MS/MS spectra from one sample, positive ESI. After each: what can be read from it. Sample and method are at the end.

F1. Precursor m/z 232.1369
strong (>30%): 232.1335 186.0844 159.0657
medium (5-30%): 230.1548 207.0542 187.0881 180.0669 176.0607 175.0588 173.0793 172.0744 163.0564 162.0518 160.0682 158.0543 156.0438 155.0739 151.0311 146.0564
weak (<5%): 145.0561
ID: Probably not a sample metabolite as such: calcium adduct ion, CaC13H22N+. A better scan would help confirm this. Confidence 0.69. tR 204 s.

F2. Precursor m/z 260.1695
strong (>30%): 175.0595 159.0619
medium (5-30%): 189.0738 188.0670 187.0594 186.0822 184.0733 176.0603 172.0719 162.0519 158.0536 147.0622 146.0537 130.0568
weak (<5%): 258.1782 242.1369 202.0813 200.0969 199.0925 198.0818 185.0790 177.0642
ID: Probably not a sample metabolite as such: calcium adduct ion, CaC15H26N+. A better scan would help confirm this. Confidence 0.68. tR 218 s.

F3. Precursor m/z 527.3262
strong (>30%): 272.2009 270.1834
medium (5-30%): 527.3194 [C26H48NaO9+ (precursor)] 381.2625 271.1896 261.1744 260.1613 212.0905 211.1300 [C10H20NaO3+] 210.0822 185.0801
weak (<5%): 295.1830 288.2050 286.1743 274.1933 268.1751 258.1801 240.0935 200.0964 174.0528 168.0671 159.0597
ID: Tentatively Rha-C10-C10, CCCCCCCC(CC(=O)O)OC(=O)CC(CCCCCCC)OC1OC(C)C(O)C(O)C1O or a related isomer (C26H48O9, [M+Na]+). A better scan would help confirm this. Confidence 0.52. tR 252 s.
Chance of each structure for C26H48O9 [M+Na]+: 0.52 Rha-C10-C10, CCCCCCCC(CC(=O)O)OC(=O)CC(CCCCCCC)OC1OC(C)C(O)C(O)C1O; 0.48 not listed

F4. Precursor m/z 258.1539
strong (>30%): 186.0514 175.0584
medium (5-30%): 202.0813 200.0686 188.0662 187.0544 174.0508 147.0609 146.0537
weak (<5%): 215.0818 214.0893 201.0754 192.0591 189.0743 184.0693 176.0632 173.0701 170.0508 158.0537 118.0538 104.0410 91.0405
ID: Probably not a sample metabolite as such: calcium adduct ion, CaC13H25NNa+. Confidence 0.64. tR 259 s.

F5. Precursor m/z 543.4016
strong (>30%): 272.2029 [C18H26NO+]
medium (5-30%): 273.2044 271.1908 270.1862 [C18H24NO+]
weak (<5%): 274.2080
ID: Tentative composition C36H51N2O2+. Confidence 0.77. tR 272 s.

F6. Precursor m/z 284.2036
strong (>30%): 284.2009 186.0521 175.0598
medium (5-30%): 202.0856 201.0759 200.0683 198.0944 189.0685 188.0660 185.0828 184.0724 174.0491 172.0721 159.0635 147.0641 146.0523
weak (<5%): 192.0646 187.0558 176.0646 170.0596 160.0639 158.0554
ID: Tentative composition C19H26NO+. A better scan would help confirm this. Much of the strong signal is not assigned to this ion. tR 279 s.

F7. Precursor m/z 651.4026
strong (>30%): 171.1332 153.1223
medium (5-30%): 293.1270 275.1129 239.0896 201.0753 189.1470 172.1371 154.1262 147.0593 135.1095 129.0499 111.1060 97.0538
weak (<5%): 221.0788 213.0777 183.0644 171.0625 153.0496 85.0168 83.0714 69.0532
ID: Tentative composition C32H59O13+. A better scan would help confirm this. Much of the strong signal is not assigned to this ion. tR 295 s.

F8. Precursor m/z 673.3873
strong (>30%): 673.3787 [C32H58NaO13+ (precursor)] 381.2627 315.1057
medium (5-30%): 670.4102 528.3220 527.3211 504.2491 503.2502 382.2622 373.1550 357.1905 333.1164 316.1124 212.1348 211.1322 129.0514 [C4H10NaO3+]
weak (<5%): 415.2537 [C18H39O10+] 409.1760 331.1474 263.0376 245.1058 169.0481
ID: Tentatively Rha-Rha-C10-C10, CCCCCCCC(CC(=O)O)OC(=O)CC(CCCCCCC)OC1OC(C)C(O)C(O)C1OC1OC(C)C(O)C(O)C1O or a related isomer (C32H58O13, [M+Na]+). Likely class: Fatty Acyls. Confidence 0.64. tR 297 s.
Chance of each structure for C32H58O13 [M+Na]+: 0.64 Rha-Rha-C10-C10, CCCCCCCC(CC(=O)O)OC(=O)CC(CCCCCCC)OC1OC(C)C(O)C(O)C1OC1OC(C)C(O)C(O)C1O; 0.06 CCCCCCCC(CC(=O)O)OC(=O)CC(CCCCCCC)OC1OC(C)C(O)C(OC2OC(C)C(O)C(O)C2O)C1O; 0.05 CCCCCCCC(CC(=O)O)OC(=O)CC(CCCCCCC)OC1(OC2OC(C)C(O)C(O)C2O)COC(C)C(O)C1O; 0.04 CCCCCC(C)C(CC(=O)O)OC(=O)CC(OC1OC(C)C(O)C(O)C1OC1OC(C)C(O)C(O)C1O)C(C)CCCCC; 0.21 not listed

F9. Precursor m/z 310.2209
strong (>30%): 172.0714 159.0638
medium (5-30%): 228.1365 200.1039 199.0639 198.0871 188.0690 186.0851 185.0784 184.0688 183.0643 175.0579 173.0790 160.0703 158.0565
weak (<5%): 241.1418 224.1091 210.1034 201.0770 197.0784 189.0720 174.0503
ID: Tentative composition C21H28NO+. A better scan would help confirm this. Much of the strong signal is not assigned to this ion. tR 302 s.

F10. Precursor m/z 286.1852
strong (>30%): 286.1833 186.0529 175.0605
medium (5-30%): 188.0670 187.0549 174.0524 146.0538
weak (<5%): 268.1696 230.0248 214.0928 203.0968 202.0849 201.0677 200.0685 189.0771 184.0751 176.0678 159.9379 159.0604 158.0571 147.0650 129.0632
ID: Probably not a sample metabolite as such: calcium adduct ion, CaC15H29NNa+. Confidence 0.79. tR 303 s.

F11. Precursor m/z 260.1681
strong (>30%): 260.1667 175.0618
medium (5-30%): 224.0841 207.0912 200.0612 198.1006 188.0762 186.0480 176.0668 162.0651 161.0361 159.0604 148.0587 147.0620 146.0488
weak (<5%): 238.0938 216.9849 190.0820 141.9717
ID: Tentative composition C16H22NO2+. A better scan would help confirm this. tR 303 s.

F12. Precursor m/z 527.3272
strong (>30%): 381.2627 357.1910 211.1293 [C10H20NaO3+]
medium (5-30%): 382.2709 358.1923 331.1166 269.1408 [C14H21O5+] 245.1105 205.0777 187.0497 169.0394 153.1193
weak (<5%): 519.3539 415.2443 365.1312 332.1497 329.1594 227.0995 211.0336 197.0967 [C14H13O+] 129.0485 110.9656
ID: Tentatively Rha-C10-C10, CCCCCCCC(CC(=O)O)OC(=O)CC(CCCCCCC)OC1OC(C)C(O)C(O)C1O or a related isomer (C26H48O9, [M+Na]+). Likely class: Fatty Acyls. Confidence 0.68. tR 311 s.
Chance of each structure for C26H48O9 [M+Na]+: 0.68 Rha-C10-C10, CCCCCCCC(CC(=O)O)OC(=O)CC(CCCCCCC)OC1OC(C)C(O)C(O)C1O; 0.04 CCCCCCCCC(OC(=O)CC(CCCCCCC)OC1OC(C)C(O)C(O)C1O)C(=O)O; 0.28 not listed

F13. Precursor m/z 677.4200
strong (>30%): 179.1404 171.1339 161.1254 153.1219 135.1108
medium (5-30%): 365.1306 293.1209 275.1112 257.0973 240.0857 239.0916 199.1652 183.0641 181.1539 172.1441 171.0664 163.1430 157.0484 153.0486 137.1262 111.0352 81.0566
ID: Tentative composition C34H61O13+. A better scan would help confirm this. Much of the strong signal is not assigned to this ion. tR 314 s.

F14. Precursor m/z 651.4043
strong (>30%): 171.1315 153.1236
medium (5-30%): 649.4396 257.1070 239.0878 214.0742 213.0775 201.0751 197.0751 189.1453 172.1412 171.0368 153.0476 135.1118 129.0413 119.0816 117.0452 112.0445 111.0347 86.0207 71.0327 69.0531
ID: Tentative composition C32H59O13+. A better scan would help confirm this. Much of the strong signal is not assigned to this ion. tR 318 s.

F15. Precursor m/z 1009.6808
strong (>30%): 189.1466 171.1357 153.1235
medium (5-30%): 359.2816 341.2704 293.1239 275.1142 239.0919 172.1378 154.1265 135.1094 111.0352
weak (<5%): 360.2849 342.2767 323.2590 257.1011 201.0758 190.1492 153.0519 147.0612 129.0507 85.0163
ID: Composition C52H97O18+; not identified further. This ion alone may not settle the call. Much of the strong signal is not assigned to this ion. tR 318 s.

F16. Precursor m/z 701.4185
strong (>30%): 701.4122 [C34H62NaO13+ (precursor)] 555.3512 [C28H52NaO9+] 409.2932 315.1063
medium (5-30%): 556.3464 532.2854 531.2776 504.2528 503.2542 [C24H39O11+] 410.2990 357.1855 333.1184 239.1667 [C14H23O3+] 212.1295 211.1303
weak (<5%): 437.2013 409.1730 [C17H29O11+] 316.1115 263.0437 182.2115 169.0470 [C6H10NaO4+] 129.0474
ID: Tentatively CCCCCCCCCC(CC(=O)O)OC(=O)CC(CCCCCCC)OC1OC(C)C(O)C(O)C1OC1OC(C)C(O)C(O)C1O or a related isomer (C34H62O13, [M+Na]+). Likely class: Fatty Acyls. Confidence 0.52. tR 326 s.
Chance of each structure for C34H62O13 [M+Na]+: 0.38 CCCCCCCCCC(CC(=O)O)OC(=O)CC(CCCCCCC)OC1OC(C)C(O)C(O)C1OC1OC(C)C(O)C(O)C1O; 0.62 not listed

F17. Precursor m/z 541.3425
strong (>30%): 396.2796 395.2762 [C21H40NaO5+] 371.2076 357.1848 [C16H30NaO7+] 225.1457 [C11H22NaO3+] 211.1329
medium (5-30%): 378.2545 372.2111 298.2358 297.3338 288.1941 284.1512 281.0973 271.1897 263.1200 263.0373 260.1713 255.0866 252.1529 226.1614 193.1167 169.0440
ID: Ion C27H50NaO9+, likely [M+Na]+ of C27H50O9; structure open. A better scan would help confirm this. Confidence 0.83. tR 330 s.
Chance of each structure for C27H50O9 [M+Na]+: 0.05 CCCCCCCCC(CC(=O)OC(CCCCCCC)CC(=O)O)OC1OC(C)C(O)C(O)C1O; 0.05 CCCCCCCCC(CC(=O)O)OC(=O)CC(CCCCCCC)OC1OC(C)C(O)C(O)C1O (in silico); 0.90 not listed

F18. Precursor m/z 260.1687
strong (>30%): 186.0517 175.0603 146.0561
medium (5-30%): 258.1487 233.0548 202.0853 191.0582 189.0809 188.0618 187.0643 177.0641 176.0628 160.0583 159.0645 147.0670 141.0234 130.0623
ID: Probably not a sample metabolite as such: calcium adduct ion, CaC15H26N+. A better scan would help confirm this. Confidence 0.68. tR 332 s.

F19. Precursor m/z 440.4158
strong (>30%): 340.3198 [C21H42NO2+] 283.2636 [C18H35O2+]
medium (5-30%): 440.4187 437.3739 422.1132 411.0813 384.3405 366.3252 341.3308 326.2627 300.2877 [C18H38NO2+] 253.1863 216.1213 102.0804
ID: Ion C27H54NO3+, likely [M+H]+ of C27H53NO3; structure open. Confidence 0.86. tR 333 s.
Chance of each structure for C27H53NO3 [M+H]+: 0.22 CCCCCCCCCCCCCCCC(=O)OCCN1C(C)(C)CC(O)CC1(C)C (in silico); 0.78 not listed

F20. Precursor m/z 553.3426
strong (>30%): 553.3372 [C28H50NaO9+ (precursor)] 409.2927 408.2903 407.2776 [C22H40NaO5+] 357.1908 211.1276
medium (5-30%): 550.6492 466.2555 452.2415 437.2276 409.1778 391.1762 385.2159 [C18H34NaO7+] 383.2057 358.1833 244.1406 229.1403 [C10H22NaO4+] 187.0567 [C6H12NaO5+] 186.0952 181.1632 169.0439 163.1376
ID: Ion C28H50NaO9+, likely [M+Na]+ of C28H50O9; structure open. Likely class: Fatty Acyls. A better scan would help confirm this. Confidence 0.92. tR 338 s.
Chance of each structure for C28H50O9 [M+Na]+: 0.11 CCCCCCC=CCC(CC(=O)OC(CCCCCCC)CC(=O)O)OC1OC(C)C(O)C(O)C1O; 0.10 CCCCCCCC=CC(CC(=O)O)OC(=O)CC(CCCCCCC)OC1OC(C)C(O)C(O)C1O (in silico); 0.79 not listed

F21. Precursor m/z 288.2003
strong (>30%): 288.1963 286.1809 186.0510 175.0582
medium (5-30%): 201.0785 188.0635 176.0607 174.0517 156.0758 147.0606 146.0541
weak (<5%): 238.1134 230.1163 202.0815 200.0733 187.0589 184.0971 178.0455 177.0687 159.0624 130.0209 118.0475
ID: Tentative composition C18H26NO2+. tR 345 s.

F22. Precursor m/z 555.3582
strong (>30%): 409.2929 [C22H42NaO5+] 385.2186 357.1901 211.1296 [C10H20NaO3+]
medium (5-30%): 551.3824 455.2014 441.4628 413.2201 411.3202 411.2048 410.2907 386.2380 358.1950 333.1609 313.1205 291.1891 269.1093 239.1640 212.1099 187.0530 169.0418
weak (<5%): 296.1920
ID: Tentatively CCCCCCCCCC(CC(=O)O)OC(=O)CC(CCCCCCC)OC1OC(C)C(O)C(O)C1O or a related isomer (C28H52O9, [M+Na]+). Likely class: Fatty Acyls. Confidence 0.51. tR 347 s.
Chance of each structure for C28H52O9 [M+Na]+: 0.41 CCCCCCCCCC(CC(=O)O)OC(=O)CC(CCCCCCC)OC1OC(C)C(O)C(O)C1O; 0.14 CCCCCCCCCC(CC(=O)OC(CCCCCCC)CC(=O)O)OC1OC(C)C(O)C(O)C1O; 0.45 not listed

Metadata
Organism: Pseudomonas aeruginosa
Instrument: microTOF LC
Genotype: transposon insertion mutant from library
Strain: PA14
Extract: ethyl acetate/methanol
Study: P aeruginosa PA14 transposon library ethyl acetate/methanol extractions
Tags: proteomics
